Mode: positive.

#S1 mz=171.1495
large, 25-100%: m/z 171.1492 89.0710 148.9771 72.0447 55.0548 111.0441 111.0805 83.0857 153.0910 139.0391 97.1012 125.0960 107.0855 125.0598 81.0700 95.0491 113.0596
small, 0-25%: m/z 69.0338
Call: Tentative composition C9H19N2O+. Confidence 0.57. RT = 41 s.
Peaks:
  55.0548 = C4H7+
  69.0338 = C4H5O+
  72.0447 = C3H6NO+
  81.0700 = C6H9+
  83.0857 = C6H11+
  89.0710 = C3H9N2O+
  97.1012 = C7H13+
  107.0855 = C8H11+
  111.0805 = C7H11O+
  171.1492 = precursor

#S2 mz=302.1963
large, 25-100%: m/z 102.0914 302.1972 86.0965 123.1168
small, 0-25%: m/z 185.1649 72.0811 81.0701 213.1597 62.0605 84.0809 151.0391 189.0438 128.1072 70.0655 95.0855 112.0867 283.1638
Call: Tentative composition C15H28NO5+. Confidence 0.74. RT = 53 s.
Ranked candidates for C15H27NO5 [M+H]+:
  CC1(C)CC(OC(=O)CCC(=O)O)CC(C)(C)N1CCO (18%)
  CCON1C(C)(C)CC(OC(=O)CCC(=O)O)CC1(C)C (5%)
  other (77%)
Peaks:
  62.0605 = C2H8NO+
  72.0811 = C4H10N+
  81.0701 = C6H9+
  84.0809 = C5H10N+
  86.0965 = C5H12N+
  102.0914 = C5H12NO+
  123.1168 = C9H15+
  151.0391 = C8H7O3+
  302.1972 = precursor

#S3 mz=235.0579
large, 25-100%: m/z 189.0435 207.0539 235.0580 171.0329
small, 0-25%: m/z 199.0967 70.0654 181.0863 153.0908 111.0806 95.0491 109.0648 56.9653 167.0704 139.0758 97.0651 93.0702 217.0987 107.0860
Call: Fragments with one fitting formula: 107.0860 C8H11+, 97.0651 C6H9O+, 93.0702 C7H9+, 70.0654 C4H8N+. No confident formula. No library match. RT = 48 s

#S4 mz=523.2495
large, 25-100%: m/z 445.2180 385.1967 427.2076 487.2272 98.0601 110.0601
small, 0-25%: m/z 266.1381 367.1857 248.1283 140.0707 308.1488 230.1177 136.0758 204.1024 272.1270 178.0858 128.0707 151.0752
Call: Losses from the precursor: 2 H2O to 487.2272. Formula candidates: C22H39N2O12+, score 0.15. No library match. RT = 47 s

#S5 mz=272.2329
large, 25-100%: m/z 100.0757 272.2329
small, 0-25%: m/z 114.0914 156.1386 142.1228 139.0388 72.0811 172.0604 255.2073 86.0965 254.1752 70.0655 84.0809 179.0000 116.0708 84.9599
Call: C14H30N3O2+; most likely C14H29N3O2 as [M+H]+. No structure assigned. Confidence 0.78. RT = 72 s.
Ranked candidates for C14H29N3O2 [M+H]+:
  CCCCC(=O)NCCCCNCCCNC(C)=O (in silico) (16%)
  CCCCC(=O)NCCCNCCCCNC(C)=O (in silico) (5%)
  other (79%)
Peaks:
  70.0655 = C4H8N+
  72.0811 = C4H10N+
  86.0965 = C5H12N+
  100.0757 = C5H10NO+
  114.0914 = C6H12NO+
  142.1228 = C8H16NO+
  156.1386 = C9H18NO+
  255.2073 = C14H27N2O2+
  272.2329 = precursor

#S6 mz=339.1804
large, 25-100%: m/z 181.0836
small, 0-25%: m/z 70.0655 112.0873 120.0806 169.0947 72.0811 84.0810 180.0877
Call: Fragments with one fitting formula: 120.0806 C8H10N+, 84.0810 C5H10N+, 72.0811 C4H10N+, 70.0655 C4H8N+. No confident formula. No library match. RT = 74 s

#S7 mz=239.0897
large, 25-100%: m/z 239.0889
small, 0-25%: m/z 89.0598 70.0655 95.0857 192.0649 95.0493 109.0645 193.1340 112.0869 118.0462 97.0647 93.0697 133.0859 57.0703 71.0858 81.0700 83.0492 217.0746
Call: Fragments with one fitting formula: 95.0857 C7H11+, 93.0697 C7H9+, 89.0598 C4H9O2+, 81.0700 C6H9+, 71.0858 C5H11+, 70.0655 C4H8N+, 57.0703 C4H9+. No confident formula. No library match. RT = 50 s

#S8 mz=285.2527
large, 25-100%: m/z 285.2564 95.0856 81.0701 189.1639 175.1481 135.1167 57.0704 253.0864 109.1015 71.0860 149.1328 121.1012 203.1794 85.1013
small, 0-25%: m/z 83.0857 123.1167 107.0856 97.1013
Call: Fragments with one fitting formula: 123.1167 C9H15+, 109.1015 C8H13+, 97.1013 C7H13+, 95.0856 C7H11+, 85.1013 C6H13+, 83.0857 C6H11+, 81.0701 C6H9+, 71.0860 C5H11+, 57.0704 C4H9+. Formula candidates: C16H33N2O2+, score 0.27. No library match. RT = 30 s

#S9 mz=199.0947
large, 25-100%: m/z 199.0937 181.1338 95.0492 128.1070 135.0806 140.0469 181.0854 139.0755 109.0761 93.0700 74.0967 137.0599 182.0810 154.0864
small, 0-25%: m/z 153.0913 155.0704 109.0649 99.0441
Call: Losses from the precursor: H2O to 181.0854. Fragments with one fitting formula: 109.0761 C6H9N2+, 93.0700 C7H9+. No confident formula. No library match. RT = 34 s

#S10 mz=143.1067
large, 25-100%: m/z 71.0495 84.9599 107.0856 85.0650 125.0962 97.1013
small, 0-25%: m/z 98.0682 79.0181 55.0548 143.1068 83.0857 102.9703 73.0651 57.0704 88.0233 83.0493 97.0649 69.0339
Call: C8H15O2+; most likely C8H14O2 as [M+H]+. No structure assigned. Confidence 0.87. RT = 65 s.
Peaks:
  55.0548 = C4H7+
  57.0704 = C4H9+
  69.0339 = C4H5O+
  71.0495 = C4H7O+
  73.0651 = C4H9O+
  83.0493 = C5H7O+
  83.0857 = C6H11+
  85.0650 = C5H9O+
  97.0649 = C6H9O+
  97.1013 = C7H13+
  107.0856 = C8H11+
  143.1068 = precursor

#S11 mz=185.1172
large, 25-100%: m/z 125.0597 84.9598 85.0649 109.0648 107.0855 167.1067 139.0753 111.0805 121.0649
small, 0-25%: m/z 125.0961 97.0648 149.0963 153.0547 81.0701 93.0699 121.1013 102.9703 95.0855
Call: C10H17O3+; most likely C10H16O3 as [M+H]+. No structure assigned. Confidence 0.83. RT = 60 s.
Peaks:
  81.0701 = C6H9+
  85.0649 = C5H9O+
  93.0699 = C7H9+
  95.0855 = C7H11+
  97.0648 = C6H9O+
  107.0855 = C8H11+
  109.0648 = C7H9O+
  111.0805 = C7H11O+
  121.0649 = C8H9O+
  125.0597 = C7H9O2+
  139.0753 = C8H11O2+
  149.0963 = C10H13O+
  167.1067 = C10H15O2+

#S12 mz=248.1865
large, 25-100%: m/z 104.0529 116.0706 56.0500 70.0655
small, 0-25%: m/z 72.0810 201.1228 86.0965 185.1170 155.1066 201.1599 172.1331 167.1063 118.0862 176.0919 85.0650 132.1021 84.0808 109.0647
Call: Tentative composition C12H26NO4+. Confidence 0.78. RT = 41 s.
Peaks:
  85.0650 = C5H9O+
  109.0647 = C7H9O+
  155.1066 = C9H15O2+
  167.1063 = C10H15O2+
  172.1331 = C9H18NO2+
  176.0919 = C7H14NO4+
  185.1170 = C10H17O3+

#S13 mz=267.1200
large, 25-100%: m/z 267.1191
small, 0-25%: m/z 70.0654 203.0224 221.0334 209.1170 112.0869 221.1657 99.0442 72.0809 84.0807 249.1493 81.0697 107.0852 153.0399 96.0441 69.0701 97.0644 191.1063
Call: Fragments with one fitting formula: 107.0852 C8H11+, 84.0807 C5H10N+, 81.0697 C6H9+, 72.0809 C4H10N+, 70.0654 C4H8N+, 69.0701 C5H9+. No confident formula. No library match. RT = 48 s

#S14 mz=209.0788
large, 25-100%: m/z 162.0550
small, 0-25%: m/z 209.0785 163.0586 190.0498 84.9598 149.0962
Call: Tentative composition C9H14NaO4+. Another ion of the same compound would help confirm this. Some main peaks are unassigned, so the spectrum may be mixed. RT = 48 s

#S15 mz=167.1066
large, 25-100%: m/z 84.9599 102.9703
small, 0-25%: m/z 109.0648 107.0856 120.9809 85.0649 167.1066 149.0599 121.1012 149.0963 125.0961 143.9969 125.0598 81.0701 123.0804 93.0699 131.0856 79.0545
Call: C10H15O2+; most likely C10H14O2 as [M+H]+. No structure assigned. Some main peaks are unassigned, so the spectrum may be mixed. RT = 66 s

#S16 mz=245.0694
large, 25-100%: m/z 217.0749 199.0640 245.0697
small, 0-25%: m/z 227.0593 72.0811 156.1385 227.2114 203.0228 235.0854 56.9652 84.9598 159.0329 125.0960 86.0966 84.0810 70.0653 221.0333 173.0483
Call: Reads as metal adduct ion. Confidence 0.62. RT = 49 s

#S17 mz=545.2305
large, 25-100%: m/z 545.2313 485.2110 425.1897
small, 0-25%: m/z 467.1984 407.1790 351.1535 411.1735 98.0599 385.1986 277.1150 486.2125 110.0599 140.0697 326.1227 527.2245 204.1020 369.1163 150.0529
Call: Losses from the precursor: C2H4O2 to 485.2110. Formula candidates: C19H37N4O14+, score 0.11. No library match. RT = 36 s

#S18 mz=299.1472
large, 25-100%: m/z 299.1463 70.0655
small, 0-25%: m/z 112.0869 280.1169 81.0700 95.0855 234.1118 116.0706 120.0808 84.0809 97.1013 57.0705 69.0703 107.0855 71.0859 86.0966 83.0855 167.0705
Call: Fragments with one fitting formula: 120.0808 C8H10N+, 116.0706 C5H10NO2+, 107.0855 C8H11+, 97.1013 C7H13+, 95.0855 C7H11+, 86.0966 C5H12N+, 84.0809 C5H10N+, 83.0855 C6H11+, 81.0700 C6H9+, 71.0859 C5H11+, 70.0655 C4H8N+, 69.0703 C5H9+, 57.0705 C4H9+. No confident formula. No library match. RT = 46 s

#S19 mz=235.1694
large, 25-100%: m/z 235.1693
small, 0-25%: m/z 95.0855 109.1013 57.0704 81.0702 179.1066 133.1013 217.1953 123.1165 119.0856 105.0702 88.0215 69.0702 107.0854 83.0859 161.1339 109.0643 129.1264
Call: [M+H]+ of C15H22O2; probably 3,5-Ditert-butyl-4-hydroxybenzaldehyde, CC(C)(C)c1cc(C=O)cc(C(C)(C)C)c1O or a near isomer. Confidence 0.77. RT = 30 s.
Ranked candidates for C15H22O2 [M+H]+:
  3,5-Ditert-butyl-4-hydroxybenzaldehyde, CC(C)(C)c1cc(C=O)cc(C(C)(C)C)c1O (47%)
  3,5-Di-tert-butylsalicylaldehyde, CC(C)(C)c1cc(C=O)c(O)c(C(C)(C)C)c1 (9%)
  other (44%)
Peaks:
  57.0704 = C4H9+
  69.0702 = C5H9+
  81.0702 = C6H9+
  83.0859 = C6H11+
  95.0855 = C7H11+
  105.0702 = C8H9+
  107.0854 = C8H11+
  109.0643 = C7H9O+
  109.1013 = C8H13+
  119.0856 = C9H11+
  123.1165 = C9H15+
  179.1066 = C11H15O2+
  235.1693 = precursor

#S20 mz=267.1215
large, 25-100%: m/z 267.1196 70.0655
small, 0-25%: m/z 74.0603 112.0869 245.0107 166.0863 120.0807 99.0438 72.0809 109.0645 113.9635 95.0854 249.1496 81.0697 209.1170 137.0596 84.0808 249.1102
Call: Losses from the precursor: H2O to 249.1102. Fragments with one fitting formula: 120.0807 C8H10N+, 95.0854 C7H11+, 84.0808 C5H10N+, 81.0697 C6H9+, 74.0603 C3H8NO+, 72.0809 C4H10N+, 70.0655 C4H8N+. No confident formula. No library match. RT = 72 s

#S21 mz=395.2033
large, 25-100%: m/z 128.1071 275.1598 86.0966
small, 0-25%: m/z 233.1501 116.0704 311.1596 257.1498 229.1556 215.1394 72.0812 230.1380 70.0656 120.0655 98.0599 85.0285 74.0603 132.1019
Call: Tentative composition C16H31N2O9+. Confidence 0.64. RT = 74 s.
Peaks:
  70.0656 = C4H8N+
  72.0812 = C4H10N+
  86.0966 = C5H12N+
  116.0704 = C5H10NO2+
  120.0655 = C4H10NO3+
  128.1071 = C7H14NO+
  215.1394 = C10H19N2O3+
  229.1556 = C11H21N2O3+
  230.1380 = C11H20NO4+
  233.1501 = C10H21N2O4+
  257.1498 = C12H21N2O4+
  275.1598 = C12H23N2O5+
  311.1596 = C15H23N2O5+

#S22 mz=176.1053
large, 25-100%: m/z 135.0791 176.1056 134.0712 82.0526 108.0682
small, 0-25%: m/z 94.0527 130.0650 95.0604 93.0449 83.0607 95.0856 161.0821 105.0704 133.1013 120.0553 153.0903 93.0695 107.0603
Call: Tentative composition C9H15NNaO+. Another ion of the same compound would help confirm this. RT = 27 s

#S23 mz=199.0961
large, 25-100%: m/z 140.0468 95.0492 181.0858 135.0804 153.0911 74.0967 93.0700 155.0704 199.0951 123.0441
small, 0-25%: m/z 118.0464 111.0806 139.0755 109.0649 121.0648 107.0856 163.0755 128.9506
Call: C10H15O4+; most likely C10H14O4 as [M+H]+. No structure assigned. A better scan would help confirm this. Confidence 0.81. RT = 62 s.
Peaks:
  93.0700 = C7H9+
  95.0492 = C6H7O+
  107.0856 = C8H11+
  109.0649 = C7H9O+
  111.0806 = C7H11O+
  121.0648 = C8H9O+
  123.0441 = C7H7O2+
  135.0804 = C9H11O+
  139.0755 = C8H11O2+
  140.0468 = C7H8O3+•
  153.0911 = C9H13O2+
  155.0704 = C8H11O3+
  163.0755 = C10H11O2+
  181.0858 = C10H13O3+
  199.0951 = precursor

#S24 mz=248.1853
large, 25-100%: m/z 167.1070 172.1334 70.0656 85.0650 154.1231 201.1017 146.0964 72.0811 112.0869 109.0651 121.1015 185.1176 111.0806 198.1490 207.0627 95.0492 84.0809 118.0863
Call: Tentative composition C12H26NO4+. Confidence 0.69. RT = 65 s.
Ranked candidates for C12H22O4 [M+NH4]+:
  10-ethoxy-10-oxodecanoic acid, CCOC(=O)CCCCCCCCC(=O)O (14%)
  other (86%)
Peaks:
  70.0656 = C4H8N+
  72.0811 = C4H10N+
  84.0809 = C5H10N+
  85.0650 = C5H9O+
  95.0492 = C6H7O+
  109.0651 = C7H9O+
  111.0806 = C7H11O+
  118.0863 = C5H12NO2+
  146.0964 = C10H12N+
  154.1231 = C9H16NO+
  167.1070 = C10H15O2+
  172.1334 = C9H18NO2+
  185.1176 = C10H17O3+
  198.1490 = C11H20NO2+

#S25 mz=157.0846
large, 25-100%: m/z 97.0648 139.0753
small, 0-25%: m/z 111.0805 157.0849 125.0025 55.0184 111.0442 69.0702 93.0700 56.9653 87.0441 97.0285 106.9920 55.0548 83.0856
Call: C8H13O3+; most likely C8H12O3 as [M+H]+. No structure assigned. Confidence 0.90. RT = 44 s.
Ranked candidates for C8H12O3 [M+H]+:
  6-(2-oxopropyl)oxan-2-one, CC(=O)CC1CCCC(=O)O1 (14%)
  5-butanoyloxolan-2-one, CCCC(=O)C1CCC(=O)O1 (8%)
  3-(3-oxobutyl)oxolan-2-one, CC(=O)CCC1CCOC1=O (4%)
  other (74%)
Peaks:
  55.0184 = C3H3O+
  69.0702 = C5H9+
  87.0441 = C4H7O2+
  93.0700 = C7H9+
  97.0648 = C6H9O+
  111.0442 = C6H7O2+
  111.0805 = C7H11O+
  139.0753 = C8H11O2+
  157.0849 = precursor

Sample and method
Species: Homo sapiens
Mass spectrometer: Q Exactive
Extract: ethanol-water (9:1)
Material: feces
Clinical group: healthy
Method: C18 positive ESI, Q Exactive
Project: Amerindians UrbanizationGradient
